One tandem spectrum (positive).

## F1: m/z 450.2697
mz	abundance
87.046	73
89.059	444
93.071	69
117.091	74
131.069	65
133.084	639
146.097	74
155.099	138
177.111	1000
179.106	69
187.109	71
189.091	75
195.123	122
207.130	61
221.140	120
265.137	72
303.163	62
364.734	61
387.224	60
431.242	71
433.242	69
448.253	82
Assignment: Small ions: 146.097 C10H12N+, 89.059 C4H9O2+. Possible markers: 89.059 (polyethylene glycol unit). It comes off at 3.3 min.

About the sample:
Organism: Homo sapiens
MS platform: maXis
Preparation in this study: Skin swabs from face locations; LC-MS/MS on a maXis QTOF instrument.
Run details: material: facial skin swab; treatment: Colgate facial cleanser; time: day 1, 0 hours after first use
Data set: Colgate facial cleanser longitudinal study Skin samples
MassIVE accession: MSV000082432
